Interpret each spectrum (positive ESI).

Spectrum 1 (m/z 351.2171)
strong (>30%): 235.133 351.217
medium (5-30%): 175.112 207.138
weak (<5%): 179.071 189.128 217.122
C20H31O5+; most likely C20H30O5 as [M+H]+. No structure assigned. Elutes at 556 s.
Fragment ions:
- 175.112: C12H15O+
- 207.138: C13H19O2+
- 235.133: C14H19O3+
- 351.217: C20H31O5+ precursor

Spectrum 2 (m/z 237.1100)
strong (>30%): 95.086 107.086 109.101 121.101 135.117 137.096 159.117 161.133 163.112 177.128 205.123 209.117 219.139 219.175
Ion formula probably C11H18NaO4+. This spectrum alone may not be enough to confirm it. Elutes at 556 s.
Fragment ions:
- 95.086: C7H11+
- 107.086: C8H11+
- 109.101: C8H13+
- 121.101: C9H13+
- 135.117: C10H15+
- 137.096: C9H13O+
- 163.112: C11H15O+

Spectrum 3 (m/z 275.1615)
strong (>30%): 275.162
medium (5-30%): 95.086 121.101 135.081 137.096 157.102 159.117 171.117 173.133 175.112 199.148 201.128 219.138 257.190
Ion formula probably C15H24NaO3+. Elutes at 562 s.
Fragment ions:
- 95.086: C7H11+
- 121.101: C9H13+
- 135.081: C9H11O+
- 137.096: C9H13O+
- 157.102: C12H13+
- 159.117: C12H15+
- 171.117: C13H15+
- 173.133: C13H17+
- 175.112: C12H15O+
- 199.148: C15H19+
- 201.128: C14H17O+
- 219.138: C14H19O2+
- 275.162: C15H24NaO3+ precursor

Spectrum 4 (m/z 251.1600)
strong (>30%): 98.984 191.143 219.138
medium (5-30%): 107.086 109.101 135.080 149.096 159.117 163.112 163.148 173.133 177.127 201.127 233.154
Small ions: 109.101 C8H13+. Elutes at 562 s.

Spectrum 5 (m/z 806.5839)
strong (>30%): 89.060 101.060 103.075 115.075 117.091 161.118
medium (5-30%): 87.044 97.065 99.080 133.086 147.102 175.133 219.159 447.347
Ion formula probably C39H84NO15+. Elutes at 563 s.
Fragment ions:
- 87.044: C4H7O2+
- 89.060: C4H9O2+
- 97.065: C6H9O+
- 99.080: C6H11O+
- 101.060: C5H9O2+
- 103.075: C5H11O2+
- 115.075: C6H11O2+
- 117.091: C6H13O2+
- 133.086: C6H13O3+
- 147.102: C7H15O3+
- 161.118: C8H17O3+
- 175.133: C9H19O3+
- 219.159: C11H23O4+

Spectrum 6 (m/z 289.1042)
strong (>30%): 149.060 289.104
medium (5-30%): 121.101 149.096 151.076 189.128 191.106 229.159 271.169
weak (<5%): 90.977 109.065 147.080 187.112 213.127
C14H18NaO5+; most likely C14H18O5 as [M+Na]+. No structure assigned. Another ion of the same compound would help confirm this. Elutes at 565 s.
Fragment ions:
- 109.065: C7H9O+
- 121.101: C9H13+
- 147.080: C10H11O+
- 149.060: C9H9O2+
- 149.096: C10H13O+
- 151.076: C9H11O2+
- 187.112: C13H15O+
- 191.106: C12H15O2+
- 289.104: C14H18NaO5+ precursor

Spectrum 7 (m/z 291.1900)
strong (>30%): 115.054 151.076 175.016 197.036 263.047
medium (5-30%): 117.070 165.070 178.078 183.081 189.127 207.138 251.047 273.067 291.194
Small ions: 117.070 C9H9+, 115.054 C9H7+. Elutes at 567 s.

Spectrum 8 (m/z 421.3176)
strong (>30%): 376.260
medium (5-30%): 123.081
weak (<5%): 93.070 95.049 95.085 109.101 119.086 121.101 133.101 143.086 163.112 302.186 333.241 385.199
Ranked ion formulas (unconfirmed): C23H41N4O3+, score 0.55. If right, neutral C23H40N4O3, [M+H]+. Under C23H41N4O3+: fragment formulas: 376.260 C21H34N3O3+, 163.112 C11H15O+, 123.081 C8H11O+, 121.101 C9H13+. Neutral losses: C2H7N to 376.260. Elutes at 568 s.

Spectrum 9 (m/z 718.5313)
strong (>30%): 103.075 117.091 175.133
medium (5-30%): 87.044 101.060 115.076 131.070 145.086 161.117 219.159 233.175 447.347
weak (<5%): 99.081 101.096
C35H76NO13+; most likely C35H72O13 as [M+NH4]+. No structure assigned. Elutes at 568 s.
Possible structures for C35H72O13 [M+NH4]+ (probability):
- CC(O)COC(C)COC(C)COC(C)COC(C)COC(C)COC(C)COC(C)COC(C)COC(C)COC(C)COCCO (in silico) (0.13)
- CC(CO)OCC(C)OCC(C)OCC(C)OCC(C)OCC(C)OCC(C)OCC(C)OCC(C)OCC(C)OCC(C)OCCO (in silico) (0.05)
- other (0.82)
Fragment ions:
- 87.044: C4H7O2+
- 99.081: C6H11O+
- 101.060: C5H9O2+
- 101.096: C6H13O+
- 103.075: C5H11O2+
- 115.076: C6H11O2+
- 117.091: C6H13O2+
- 131.070: C6H11O3+
- 145.086: C7H13O3+
- 161.117: C8H17O3+
- 175.133: C9H19O3+
- 219.159: C11H23O4+
- 233.175: C12H25O4+

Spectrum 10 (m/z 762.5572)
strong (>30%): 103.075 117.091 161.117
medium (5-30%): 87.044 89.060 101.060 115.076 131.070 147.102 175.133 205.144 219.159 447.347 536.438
Small ions: 161.117 C8H17O3+, 147.102 C7H15O3+, 131.070 C6H11O3+, 117.091 C6H13O2+, 115.076 C6H11O2+, 103.075 C5H11O2+, 101.060 C5H9O2+, 89.060 C4H9O2+, 87.044 C4H7O2+. Elutes at 569 s.

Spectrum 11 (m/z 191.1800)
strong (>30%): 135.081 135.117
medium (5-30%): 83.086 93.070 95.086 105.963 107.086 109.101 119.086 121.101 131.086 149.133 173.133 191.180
The ion is C14H23+. Elutes at 569 s.
Fragment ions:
- 83.086: C6H11+
- 93.070: C7H9+
- 95.086: C7H11+
- 107.086: C8H11+
- 109.101: C8H13+
- 119.086: C9H11+
- 121.101: C9H13+
- 135.117: C10H15+
- 149.133: C11H17+
- 191.180: C14H23+ precursor

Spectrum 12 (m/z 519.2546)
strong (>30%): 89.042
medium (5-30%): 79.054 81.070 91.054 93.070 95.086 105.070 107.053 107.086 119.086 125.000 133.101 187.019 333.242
Ion formula probably C25H44O7PS+. Elutes at 572 s.
Fragment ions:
- 79.054: C6H7+
- 81.070: C6H9+
- 89.042: C4H9S+
- 91.054: C7H7+
- 93.070: C7H9+
- 95.086: C7H11+
- 105.070: C8H9+
- 107.053: C4H11OS+
- 107.086: C8H11+
- 119.086: C9H11+
- 125.000: C2H6O4P+
- 133.101: C10H13+
- 333.242: C21H33O3+

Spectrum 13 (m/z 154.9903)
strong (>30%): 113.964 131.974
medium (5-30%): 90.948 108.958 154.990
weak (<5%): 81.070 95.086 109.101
Probably not a sample metabolite as such: iron adduct ion, FeC4H7N2O+. Elutes at 573 s.

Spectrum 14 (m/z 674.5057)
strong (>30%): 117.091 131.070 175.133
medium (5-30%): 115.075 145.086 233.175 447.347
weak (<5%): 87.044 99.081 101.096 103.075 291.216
Tentatively PPG (11), CC(O)COC(C)COC(C)COC(C)COC(C)COC(C)COC(C)COC(C)COC(C)COC(C)COC(C)CO (C33H68O12, [M+NH4]+). Class: Organooxygen compounds. Elutes at 575 s.
Possible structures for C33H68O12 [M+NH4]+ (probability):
- PPG (11), CC(O)COC(C)COC(C)COC(C)COC(C)COC(C)COC(C)COC(C)COC(C)COC(C)COC(C)CO (0.69)
- other (0.31)
Fragment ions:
- 99.081: C6H11O+
- 115.075: C6H11O2+
- 117.091: C6H13O2+
- 131.070: C6H11O3+
- 145.086: C7H13O3+
- 175.133: C9H19O3+
- 233.175: C12H25O4+

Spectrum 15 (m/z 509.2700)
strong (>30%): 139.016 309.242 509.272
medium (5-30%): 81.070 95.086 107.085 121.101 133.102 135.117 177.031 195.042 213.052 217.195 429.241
Small ions: 135.117 C10H15+, 133.102 C10H13+, 121.101 C9H13+, 107.085 C8H11+, 95.086 C7H11+, 81.070 C6H9+. Elutes at 575 s.

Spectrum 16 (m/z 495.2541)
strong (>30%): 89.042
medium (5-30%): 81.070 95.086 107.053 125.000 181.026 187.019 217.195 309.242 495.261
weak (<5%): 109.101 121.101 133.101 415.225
Ranked ion formulas (unconfirmed): C28H40NaO4S+, score 0.09. Small ions: 95.086 C7H11+, 81.070 C6H9+. Elutes at 577 s.

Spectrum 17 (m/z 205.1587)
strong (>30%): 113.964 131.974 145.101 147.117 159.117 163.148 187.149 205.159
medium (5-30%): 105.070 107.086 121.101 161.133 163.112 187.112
The ion is C14H21O+. Elutes at 577 s.
Fragment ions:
- 105.070: C8H9+
- 107.086: C8H11+
- 121.101: C9H13+
- 145.101: C11H13+
- 147.117: C11H15+
- 159.117: C12H15+
- 161.133: C12H17+
- 163.112: C11H15O+
- 163.148: C12H19+
- 187.149: C14H19+
- 205.159: C14H21O+ precursor

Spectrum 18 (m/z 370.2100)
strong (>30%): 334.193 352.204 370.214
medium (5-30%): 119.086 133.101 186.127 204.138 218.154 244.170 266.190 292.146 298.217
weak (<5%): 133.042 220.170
Small ions: 133.101 C10H13+, 119.086 C9H11+. Elutes at 578 s.

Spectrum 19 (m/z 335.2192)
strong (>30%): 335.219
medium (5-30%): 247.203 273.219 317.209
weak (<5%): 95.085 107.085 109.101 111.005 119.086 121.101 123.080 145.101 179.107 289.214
C18H32NaO4+; most likely C18H32O4 as [M+Na]+. No structure assigned. Elutes at 579 s.
Fragment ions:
- 95.085: C7H11+
- 107.085: C8H11+
- 109.101: C8H13+
- 111.005: C3H4NaO3+
- 119.086: C9H11+
- 121.101: C9H13+
- 123.080: C8H11O+
- 145.101: C11H13+
- 179.107: C11H15O2+
- 247.203: C15H28NaO+
- 273.219: C17H30NaO+
- 289.214: C17H30NaO2+
- 317.209: C18H30NaO3+
- 335.219: C18H32NaO4+ precursor

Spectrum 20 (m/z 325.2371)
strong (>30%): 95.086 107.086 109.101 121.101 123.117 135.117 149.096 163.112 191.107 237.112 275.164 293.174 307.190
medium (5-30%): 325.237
The ion is C19H33O4+. A better scan would help confirm this. Elutes at 579 s.
Fragment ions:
- 95.086: C7H11+
- 107.086: C8H11+
- 109.101: C8H13+
- 121.101: C9H13+
- 123.117: C9H15+
- 135.117: C10H15+
- 149.096: C10H13O+
- 163.112: C11H15O+
- 325.237: C19H33O4+ precursor

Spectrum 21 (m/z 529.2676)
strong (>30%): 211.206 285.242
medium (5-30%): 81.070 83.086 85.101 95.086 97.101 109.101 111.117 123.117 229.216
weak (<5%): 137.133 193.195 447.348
Probably SQMG 14:0, C23H44O11S, as [M+H]+. Elutes at 581 s.
Fragment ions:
- 81.070: C6H9+
- 83.086: C6H11+
- 85.101: C6H13+
- 95.086: C7H11+
- 97.101: C7H13+
- 109.101: C8H13+
- 111.117: C8H15+
- 123.117: C9H15+
- 137.133: C10H17+
- 211.206: C14H27O+
- 229.216: C14H29O2+
- 285.242: C17H33O3+

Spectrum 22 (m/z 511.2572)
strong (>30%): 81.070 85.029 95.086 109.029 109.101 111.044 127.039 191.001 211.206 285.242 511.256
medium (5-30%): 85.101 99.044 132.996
Probably SQMG 14:0, C23H44O11S, as [M+H-H2O]+. A better scan would help confirm this. Elutes at 581 s.
Fragment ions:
- 81.070: C6H9+
- 85.029: C4H5O2+
- 85.101: C6H13+
- 95.086: C7H11+
- 99.044: C5H7O2+
- 109.029: C6H5O2+
- 109.101: C8H13+
- 111.044: C6H7O2+
- 127.039: C6H7O3+
- 132.996: C4H5O3S+
- 191.001: C6H7O5S+
- 211.206: C14H27O+
- 285.242: C17H33O3+
- 511.256: C23H43O10S+ precursor

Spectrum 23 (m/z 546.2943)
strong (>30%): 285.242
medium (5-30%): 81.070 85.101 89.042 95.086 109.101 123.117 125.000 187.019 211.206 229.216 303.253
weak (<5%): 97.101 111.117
A weak lead: SQMG 14:0, C23H44O11S, [M+NH4]+. Elutes at 582 s.
Fragment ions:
- 81.070: C6H9+
- 85.101: C6H13+
- 89.042: C4H9S+
- 95.086: C7H11+
- 97.101: C7H13+
- 109.101: C8H13+
- 123.117: C9H15+
- 211.206: C14H27O+
- 229.216: C14H29O2+
- 285.242: C17H33O3+
- 303.253: C17H35O4+

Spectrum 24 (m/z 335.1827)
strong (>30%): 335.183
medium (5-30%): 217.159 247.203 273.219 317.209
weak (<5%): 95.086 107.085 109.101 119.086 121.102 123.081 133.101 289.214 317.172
C17H28NaO5+; most likely C17H28O5 as [M+Na]+. No structure assigned. A better scan would help confirm this. Elutes at 583 s.
Fragment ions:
- 95.086: C7H11+
- 107.085: C8H11+
- 109.101: C8H13+
- 119.086: C9H11+
- 121.102: C9H13+
- 123.081: C8H11O+
- 133.101: C10H13+
- 217.159: C15H21O+
- 247.203: C15H28NaO+
- 317.172: C17H26NaO4+
- 335.183: C17H28NaO5+ precursor

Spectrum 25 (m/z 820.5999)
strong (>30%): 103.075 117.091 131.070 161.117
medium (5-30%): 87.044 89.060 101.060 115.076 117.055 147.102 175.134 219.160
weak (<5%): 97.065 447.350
Ion formula probably C40H86NO15+. Elutes at 586 s.
Possible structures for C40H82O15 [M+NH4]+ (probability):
- CC(CO)OCC(C)OCC(C)OCC(C)OCC(C)OCC(C)OCC(C)OCC(C)OCC(C)OCC(C)OCC(C)OCC(C)OCCOCCO (in silico) (0.10)
- other (0.90)
Fragment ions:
- 87.044: C4H7O2+
- 89.060: C4H9O2+
- 101.060: C5H9O2+
- 103.075: C5H11O2+
- 115.076: C6H11O2+
- 117.055: C5H9O3+
- 117.091: C6H13O2+
- 131.070: C6H11O3+
- 147.102: C7H15O3+
- 161.117: C8H17O3+
- 175.134: C9H19O3+
- 219.160: C11H23O4+

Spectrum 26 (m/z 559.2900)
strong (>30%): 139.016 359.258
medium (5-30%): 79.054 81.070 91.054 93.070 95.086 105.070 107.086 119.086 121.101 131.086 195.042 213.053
Ranked ion formulas (unconfirmed): C24H48O12P+, score 0.28; C29H44NaO9+, score 0.09. Small ions: 131.086 C10H11+, 121.101 C9H13+, 119.086 C9H11+, 107.086 C8H11+, 105.070 C8H9+, 95.086 C7H11+, 93.070 C7H9+, 91.054 C7H7+, 81.070 C6H9+, 79.054 C6H7+. Elutes at 586 s.

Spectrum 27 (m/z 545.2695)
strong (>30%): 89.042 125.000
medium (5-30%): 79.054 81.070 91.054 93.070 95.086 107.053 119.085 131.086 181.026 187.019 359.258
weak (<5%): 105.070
Ranked ion formulas (unconfirmed): C27H46O7PS+, score 0.11. Small ions: 131.086 C10H11+, 119.085 C9H11+, 95.086 C7H11+, 93.070 C7H9+, 91.054 C7H7+, 81.070 C6H9+, 79.054 C6H7+. Elutes at 587 s.

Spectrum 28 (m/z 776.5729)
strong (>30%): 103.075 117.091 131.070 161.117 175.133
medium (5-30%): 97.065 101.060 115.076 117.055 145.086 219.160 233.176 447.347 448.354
C38H82NO14+; most likely C38H78O14 as [M+NH4]+. No structure assigned. Elutes at 589 s.
Possible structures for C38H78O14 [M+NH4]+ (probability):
- CCOCC(O)COC(C)COC(C)COC(C)COC(C)COC(C)COC(C)COC(C)COC(C)COC(C)COC(C)COC(C)CO (0.13)
- CC(O)COC(C)COC(C)COC(C)COC(C)COC(C)COC(C)COC(C)COC(C)COC(C)COC(C)COC(C)COCCO (in silico) (0.08)
- CC(CO)OCC(C)OCC(C)OCC(C)OCC(C)OCC(C)OCC(C)OCC(C)OCC(C)OCC(C)OCC(C)OCC(C)OCCO (in silico) (0.06)
- other (0.73)
Fragment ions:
- 97.065: C6H9O+
- 101.060: C5H9O2+
- 103.075: C5H11O2+
- 115.076: C6H11O2+
- 117.055: C5H9O3+
- 117.091: C6H13O2+
- 131.070: C6H11O3+
- 145.086: C7H13O3+
- 161.117: C8H17O3+
- 175.133: C9H19O3+
- 219.160: C11H23O4+
- 233.176: C12H25O4+

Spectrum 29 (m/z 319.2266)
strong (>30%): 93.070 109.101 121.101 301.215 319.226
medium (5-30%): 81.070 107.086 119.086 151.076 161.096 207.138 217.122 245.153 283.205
The ion is C20H31O3+. Elutes at 594 s.
Fragment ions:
- 81.070: C6H9+
- 93.070: C7H9+
- 107.086: C8H11+
- 109.101: C8H13+
- 119.086: C9H11+
- 121.101: C9H13+
- 151.076: C9H11O2+
- 161.096: C11H13O+
- 207.138: C13H19O2+
- 217.122: C14H17O2+
- 245.153: C16H21O2+
- 283.205: C20H27O+
- 319.226: C20H31O3+ precursor

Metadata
Organism or sample type: Pseudo-nitzschia delicatissima
MS platform: Q-Exactive
Material: culture dissolved organic matter
Extract: filtered (DOM)
Data set: Pseudonitzschia Metabolomes
Repository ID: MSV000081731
